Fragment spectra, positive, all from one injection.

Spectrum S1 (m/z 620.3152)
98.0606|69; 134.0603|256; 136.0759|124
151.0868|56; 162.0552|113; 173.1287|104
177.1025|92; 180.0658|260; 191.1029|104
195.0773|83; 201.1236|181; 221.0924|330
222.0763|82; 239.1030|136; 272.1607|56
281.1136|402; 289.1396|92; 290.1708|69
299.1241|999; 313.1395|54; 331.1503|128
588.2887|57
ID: By mass alone: 136.0759 C8H10NO+, 98.0606 C5H8NO+. It comes off at 2.4 min.

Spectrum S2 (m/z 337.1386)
84.0802|611 [C5H10N+]; 86.0958|204 [C5H12N+]; 130.0656|139 [C9H8N+]
130.0865|302 [C6H12NO2+]; 132.0811|171 [C9H10N+]; 144.0810|142 [C10H10N+]
146.0603|435 [C9H8NO+]; 156.0810|313 [C11H10N+]; 168.0811|151 [C12H10N+]
178.0864|129 [C10H12NO2+]; 183.0921|158 [C12H11N2+]; 188.0551|217 [C7H10NO5+]
188.0704|827 [C11H10NO2+]; 190.1229|193 [C12H16NO+]; 202.0866|156 [C12H12NO2+]
208.1335|567 [C12H18NO2+]; 229.0975|999 [C13H13N2O2+]; 246.1126|164 [C14H16NO3+ (C2H5NO3 lost)]
271.1078|170 [C15H15N2O3+ (CH6O3 lost)]; 301.1187|308 [C16H17N2O4+ (2 H2O lost)]; 302.1026|522 [C16H16NO5+ (H2O + NH3 lost)]
319.1297|288 [C16H19N2O5+ (H2O lost)]
ID: Ion C16H21N2O6+, likely [M+H]+ of C16H20N2O6; structure open. It comes off at 2.5 min.

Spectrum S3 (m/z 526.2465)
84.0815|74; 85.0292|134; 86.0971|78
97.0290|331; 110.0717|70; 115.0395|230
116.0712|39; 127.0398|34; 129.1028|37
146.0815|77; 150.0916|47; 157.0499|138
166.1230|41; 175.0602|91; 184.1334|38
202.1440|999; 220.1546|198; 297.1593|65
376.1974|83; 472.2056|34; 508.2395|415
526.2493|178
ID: By mass alone: 146.0815 C6H12NO3+, 115.0395 C5H7O3+, 110.0717 C5H8N3+, 97.0290 C5H5O2+, 86.0971 C5H12N+, 85.0292 C4H5O2+, 84.0815 C5H10N+. It comes off at 2.7 min.

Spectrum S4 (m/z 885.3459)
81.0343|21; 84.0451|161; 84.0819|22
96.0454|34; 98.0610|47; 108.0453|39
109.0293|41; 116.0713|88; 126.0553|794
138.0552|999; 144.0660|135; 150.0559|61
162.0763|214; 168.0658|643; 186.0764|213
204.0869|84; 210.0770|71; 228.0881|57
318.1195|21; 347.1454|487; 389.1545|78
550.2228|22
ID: By mass alone: 168.0658 C8H10NO3+, 144.0660 C6H10NO3+, 138.0552 C7H8NO2+, 126.0553 C6H8NO2+, 116.0713 C5H10NO2+, 84.0451 C4H6NO+. It comes off at 2.8 min.

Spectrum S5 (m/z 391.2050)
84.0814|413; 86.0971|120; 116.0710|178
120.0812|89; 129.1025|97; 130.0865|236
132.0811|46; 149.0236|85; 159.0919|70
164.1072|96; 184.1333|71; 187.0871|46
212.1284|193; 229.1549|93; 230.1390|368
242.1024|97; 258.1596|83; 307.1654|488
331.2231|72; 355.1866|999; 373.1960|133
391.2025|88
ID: Neutral losses: H2O to 373.1960. By mass alone: 159.0919 C10H11N2+, 130.0865 C6H12NO2+, 129.1025 C6H13N2O+, 120.0812 C8H10N+, 116.0710 C5H10NO2+, 86.0971 C5H12N+, 84.0814 C5H10N+. It comes off at 2.8 min.

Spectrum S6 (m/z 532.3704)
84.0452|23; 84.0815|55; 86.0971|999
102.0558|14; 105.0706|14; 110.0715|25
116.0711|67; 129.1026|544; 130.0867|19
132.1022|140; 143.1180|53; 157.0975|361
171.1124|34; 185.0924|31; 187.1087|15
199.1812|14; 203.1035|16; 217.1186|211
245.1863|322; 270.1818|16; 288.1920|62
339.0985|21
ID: By mass alone: 157.0975 C7H13N2O2+, 132.1022 C6H14NO2+, 129.1026 C6H13N2O+, 116.0711 C5H10NO2+, 86.0971 C5H12N+, 84.0815 C5H10N+. It comes off at 3.0 min.

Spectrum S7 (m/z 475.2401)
84.0452|73 [C4H6NO+]; 84.0815|191 [C5H10N+]; 86.0971|999 [C5H12N+]
96.0449|84 [C5H6NO+]; 102.0555|90 [C4H8NO2+]; 116.0711|286 [C5H10NO2+]
129.1026|169 [C6H13N2O+]; 132.1024|92 [C6H14NO2+]; 165.0660|109 [C8H9N2O2+]
193.0613|121 [C9H9N2O3+]; 197.1292|79 [C10H17N2O2+]; 199.1809|90 [C11H23N2O+]
201.1236|200 [C9H17N2O3+]; 229.1189|147 [C10H17N2O4+]; 245.1868|81 [C12H25N2O3+]
247.1308|73; 261.1240|98 [C14H17N2O3+]; 278.1506|296 [C14H20N3O3+]
279.1357|98 [C14H19N2O4+]; 296.1609|185 [C14H22N3O4+]; 306.1455|254 [C17H22O5+•]
324.1565|121 [C15H22N3O5+]
ID: Ion formula probably C20H35N4O9+. This spectrum alone may not be enough to confirm it. It comes off at 3.0 min.

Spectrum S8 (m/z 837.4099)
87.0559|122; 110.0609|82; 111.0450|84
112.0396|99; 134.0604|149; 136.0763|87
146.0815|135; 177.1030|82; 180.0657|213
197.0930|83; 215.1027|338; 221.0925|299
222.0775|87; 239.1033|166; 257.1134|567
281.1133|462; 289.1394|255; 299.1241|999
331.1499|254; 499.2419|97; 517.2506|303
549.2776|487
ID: By mass alone: 146.0815 C6H12NO3+, 136.0763 C8H10NO+, 112.0396 C5H6NO2+, 111.0450 C6H7O2+, 110.0609 C6H8NO+, 87.0559 C3H7N2O+. It comes off at 3.1 min.

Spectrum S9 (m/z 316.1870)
84.0451|32; 84.0815|97 [C5H10N+]; 86.0971|390 [C5H12N+]
105.0703|36; 110.0715|30; 116.0711|101 [C5H10NO2+]
120.0811|40 [C8H10N+]; 128.0712|26; 129.1026|61 [C6H13N2O+]
132.1022|49 [C6H14NO2+]; 140.0706|25; 151.0505|27
157.0974|761 [C7H13N2O2+]; 166.1228|41 [C10H16NO+]; 183.1494|22
185.0923|585 [C8H13N2O3+]; 185.1648|72 [C10H21N2O+]; 213.1603|31
229.1550|999 [C11H21N2O3+ (C3H5NO2 lost)]; 268.1295|81 [C12H18N3O4+ (C2H8O lost)]; 298.1730|43
316.1850|158 [precursor]
ID: Ion C14H26N3O5+, likely [M+H]+ of C14H25N3O5; structure open. It comes off at 3.3 min.
Structure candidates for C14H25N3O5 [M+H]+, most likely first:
  Ser-Pro-Ile, CCC(C)C(NC(=O)C1CCCN1C(=O)C(N)CO)C(=O)O 30%
  Ser-Pro-Leu, CC(C)CC(NC(=O)C1CCCN1C(=O)C(N)CO)C(=O)O 21%
  not listed 49%

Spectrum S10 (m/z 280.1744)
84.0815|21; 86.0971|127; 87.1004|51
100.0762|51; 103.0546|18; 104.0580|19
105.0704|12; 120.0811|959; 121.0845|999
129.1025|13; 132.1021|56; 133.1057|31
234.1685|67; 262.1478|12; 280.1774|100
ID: Ion C15H23N2O3+, likely [M+H]+ of C15H22N2O3; structure open. What was isolated is the M+1 isotope of that ion. It comes off at 3.4 min.

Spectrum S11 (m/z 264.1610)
79.0550|22; 81.0706|26; 84.0814|17
86.0971|35; 91.0548|11; 97.0654|17
103.0548|17; 105.0704|942 [C8H9+]; 116.0711|86 [C5H10NO2+]
117.0746|30; 120.0812|53 [C8H10N+]; 121.0847|52
122.0968|62 [C8H12N+]; 125.0601|49 [C7H9O2+]; 129.1026|12
142.0866|13; 151.0395|11; 200.1437|11
218.0812|11; 228.1381|13; 246.1492|206 [C15H20NO2+ (H2O lost)]
264.1600|999 [precursor]
ID: Ion C15H22NO3+, likely [M+H]+ of C15H21NO3; structure open. It comes off at 3.4 min.
Structure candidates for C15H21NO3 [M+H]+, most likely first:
  O=C(O)C1CCC(O)C(NCCc2ccccc2)C1 (in silico) 7%
  7-oxo-7-(2-phenylethylamino)heptanoic acid, O=C(O)CCCCCC(=O)NCCc1ccccc1 (in silico) 6%
  not listed 87%

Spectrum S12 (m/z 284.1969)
84.0815|115 [C5H10N+]; 86.0971|77 [C5H12N+]; 91.0219|141
105.0704|999 [C8H9+]; 122.0968|246 [C8H12N+]; 126.0917|88 [C7H12NO+]
127.0216|141; 134.0967|168 [C9H12N+]; 141.1024|67 [C7H13N2O+]
145.0321|41; 163.0426|300; 164.1071|71 [C10H14NO+]
194.1180|66 [C11H16NO2+ (C3H10N2O lost)]; 197.1653|95 [C11H21N2O+ (C3H5NO2 lost)]; 200.1073|198
210.1105|139; 224.1765|36; 225.1600|723 [C12H21N2O2+ (C2H5NO lost)]
242.1865|373 [C12H24N3O2+ (C2H2O lost)]; 248.1103|241; 266.1192|104
284.1974|523 [precursor]
ID: Ion C14H26N3O3+, likely [M+H]+ of C14H25N3O3; structure open. It comes off at 3.4 min.

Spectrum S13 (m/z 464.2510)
84.0815|29 [C5H10N+]; 86.0971|43 [C5H12N+]; 110.0719|12
120.0812|20; 129.1026|21; 150.0916|12
240.1020|13; 250.1160|12; 251.1395|45 [C13H19N2O3+]
258.1130|12; 268.1271|155; 279.1338|17
318.1811|14; 321.1909|10; 330.1430|35
351.1668|15; 364.1946|15; 365.1801|677 [C15H26N4NaO5+ (C5H9NO lost)]
367.1976|12; 410.2240|18; 429.2128|18
464.2489|999 [precursor]
ID: Ion C20H35N5NaO6+, likely [M+Na]+ of C20H35N5O6; structure open. Another ion of the same compound would help confirm this. It comes off at 3.5 min.

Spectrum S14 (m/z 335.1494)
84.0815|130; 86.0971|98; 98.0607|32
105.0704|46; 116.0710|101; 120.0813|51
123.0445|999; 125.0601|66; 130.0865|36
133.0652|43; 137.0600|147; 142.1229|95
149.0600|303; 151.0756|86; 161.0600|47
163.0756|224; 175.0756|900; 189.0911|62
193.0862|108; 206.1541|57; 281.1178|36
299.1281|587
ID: Neutral losses: 2 H2O to 299.1281. By mass alone: 142.1229 C8H16NO+, 125.0601 C7H9O2+, 123.0445 C7H7O2+, 120.0813 C8H10N+, 116.0710 C5H10NO2+, 86.0971 C5H12N+, 84.0815 C5H10N+. It comes off at 3.6 min.

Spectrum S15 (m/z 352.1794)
84.0815|94 [C5H10N+]; 86.0971|212 [C5H12N+]; 100.0763|107 [C5H10NO+]
116.0710|63 [C5H10NO2+]; 120.0813|518 [C8H10N+]; 145.0974|179
146.0967|296 [C10H12N+]; 147.1003|324; 158.1178|91 [C8H16NO2+]
159.1227|52; 162.0552|52 [C9H8NO2+]; 173.0600|236 [C11H9O2+]
173.0923|118; 180.1022|617 [C10H14NO2+]; 192.1022|667 [C11H14NO2+]
193.1058|999 [C12H17S+]; 288.1602|67; 289.1433|60
306.1707|247; 306.1940|99; 334.1674|62 [C15H28NO5S+ (H2O lost)]
352.1791|799 [precursor]
ID: Ion C15H30NO6S+, likely [M+H]+ of C15H29NO6S; structure open. Class: Carboxylic acids and derivatives. This scan alone may not settle the call. It comes off at 3.7 min.

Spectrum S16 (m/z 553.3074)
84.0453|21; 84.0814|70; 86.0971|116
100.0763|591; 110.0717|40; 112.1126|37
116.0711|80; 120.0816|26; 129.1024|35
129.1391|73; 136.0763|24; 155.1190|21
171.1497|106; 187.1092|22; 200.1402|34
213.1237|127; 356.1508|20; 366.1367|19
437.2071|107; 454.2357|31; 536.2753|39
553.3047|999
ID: By mass alone: 171.1497 C9H19N2O+, 129.1391 C7H17N2+, 129.1024 C6H13N2O+, 116.0711 C5H10NO2+, 112.1126 C7H14N+, 100.0763 C5H10NO+, 86.0971 C5H12N+, 84.0814 C5H10N+. It comes off at 3.7 min.

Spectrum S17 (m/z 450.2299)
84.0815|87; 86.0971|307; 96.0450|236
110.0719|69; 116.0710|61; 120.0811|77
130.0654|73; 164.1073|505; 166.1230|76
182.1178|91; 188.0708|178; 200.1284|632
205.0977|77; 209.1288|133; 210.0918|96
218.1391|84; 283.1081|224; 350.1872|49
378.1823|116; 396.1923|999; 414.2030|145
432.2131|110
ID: By mass alone: 166.1230 C10H16NO+, 164.1073 C10H14NO+, 130.0654 C9H8N+, 120.0811 C8H10N+, 116.0710 C5H10NO2+, 96.0450 C5H6NO+, 86.0971 C5H12N+, 84.0815 C5H10N+. It comes off at 3.8 min.

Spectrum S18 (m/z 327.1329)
81.0706|21; 84.0815|49 [C5H10N+]; 86.0972|39
91.0547|18; 105.0705|22; 107.0497|26
113.0350|27; 114.0429|47; 116.0710|25
120.0812|749 [C8H10N+]; 123.0444|135 [C7H7O2+]; 130.0655|52 [C9H8N+]
135.0443|46 [C8H7O2+]; 152.0709|999 [C8H10NO2+]; 162.0552|60 [C9H8NO2+]
177.1024|47 [C10H13N2O+]; 205.0974|189 [C11H13N2O2+]; 254.1178|217 [C16H16NO2+ (C2H3NO2 lost)]
282.1122|20; 299.1391|237 [C17H19N2O3+ (CO lost)]; 309.1379|25
327.1347|552 [precursor]
ID: Tentatively O=C1NC(Cc2ccc(O)c(O)c2)C(=O)NC1Cc1ccccc1 or a related isomer (C18H18N2O4, [M+H]+). It comes off at 3.8 min.
Structure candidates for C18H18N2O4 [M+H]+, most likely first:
  O=C1NC(Cc2ccc(O)c(O)c2)C(=O)NC1Cc1ccccc1 43%
  not listed 57%

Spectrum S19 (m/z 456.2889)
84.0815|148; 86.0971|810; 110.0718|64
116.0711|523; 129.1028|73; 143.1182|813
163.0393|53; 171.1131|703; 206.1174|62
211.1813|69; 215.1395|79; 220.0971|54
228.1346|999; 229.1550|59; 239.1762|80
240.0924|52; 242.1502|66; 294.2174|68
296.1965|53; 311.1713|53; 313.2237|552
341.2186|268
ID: By mass alone: 143.1182 C7H15N2O+, 129.1028 C6H13N2O+, 116.0711 C5H10NO2+, 86.0971 C5H12N+, 84.0815 C5H10N+. Tentative formulas, best first: C23H42N3O4S+, score 0.24. It comes off at 3.8 min.

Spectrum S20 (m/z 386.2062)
84.0449|12; 84.0815|39 [C5H10N+]; 86.0971|65 [C5H12N+]
87.0447|16 [C4H7O2+]; 110.0718|16 [C5H8N3+]; 116.0711|40 [C5H10NO2+]
120.0814|13; 129.1023|12; 140.0685|43 [C5H11NNaO2+]
150.0529|51 [C6H9NNaO2+]; 177.1393|12; 188.0685|337 [C9H11NNaO2+]
221.0537|32 [C8H10N2NaO4+]; 239.1369|281 [C10H20N2NaO3+]; 252.0663|18
287.1376|15 [C14H20N2NaO3+ (C5H9NO lost)]; 294.0766|15; 312.0870|18
340.0827|38; 340.1599|11; 368.1584|12
386.2059|999 [precursor]
ID: Ion C19H29N3NaO4+, likely [M+Na]+ of C19H29N3O4; structure open. This scan alone may not settle the call. It comes off at 3.9 min.
Structure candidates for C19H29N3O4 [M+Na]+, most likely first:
  Val-Val-Phe, CC(C)C(N)C(=O)NC(C(=O)NC(Cc1ccccc1)C(=O)O)C(C)C 29%
  not listed 71%

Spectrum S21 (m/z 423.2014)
84.0449|26 [C4H6NO+]; 84.0815|113 [C5H10N+]; 86.0972|155 [C5H12N+]
110.0718|29 [C5H8N3+]; 116.0711|90 [C5H10NO2+]; 120.0814|69 [C8H10N+]
129.1030|34 [C6H13N2O+]; 130.0868|30 [C6H12NO2+]; 132.0847|28
136.0759|19 [C8H10NO+]; 138.0529|135 [C5H9NNaO2+]; 181.0740|170 [C10H10N2Na+]
195.1130|23 [C10H15N2O2+]; 207.1128|17 [C11H15N2O2+]; 213.1235|17 [C10H17N2O3+]
227.0797|125 [C11H12N2NaO2+]; 295.2011|29; 308.1356|22
326.1480|411 [C16H21N3NaO3+ (C5H7NO lost)]; 364.0825|17; 405.1978|26
423.1997|999 [precursor]
ID: Likely CC(C)C(NC(=O)C(N)Cc1c[nH]c2ccccc12)C(=O)N1CCCC1C(=O)O or a close isomer (C21H28N4O4, [M+Na]+). Class: Carboxylic acids and derivatives. Another ion of the same compound would help confirm this. It comes off at 3.9 min.

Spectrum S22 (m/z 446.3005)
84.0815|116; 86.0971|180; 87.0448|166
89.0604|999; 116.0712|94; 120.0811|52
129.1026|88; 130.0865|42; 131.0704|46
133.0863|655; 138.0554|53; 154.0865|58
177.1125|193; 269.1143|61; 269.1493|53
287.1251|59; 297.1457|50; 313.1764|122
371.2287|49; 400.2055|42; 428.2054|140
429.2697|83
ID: By mass alone: 154.0865 C8H12NO2+, 138.0554 C7H8NO2+, 133.0863 C6H13O3+, 129.1026 C6H13N2O+, 120.0811 C8H10N+, 116.0712 C5H10NO2+, 89.0604 C4H9O2+, 87.0448 C4H7O2+, 86.0971 C5H12N+, 84.0815 C5H10N+. It comes off at 3.9 min.

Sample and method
Organism: Mus musculus
Acquired on: Q Exactive
Preparation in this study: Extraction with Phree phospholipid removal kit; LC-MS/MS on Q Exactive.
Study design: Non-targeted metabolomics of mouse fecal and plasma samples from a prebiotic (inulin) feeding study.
Sample: extract: Phree phospholipid removal kit; treatment: inulin prebiotic; material: feces
Dataset: Plasma and Fecal Samples
Keywords: metabolomics, plasma
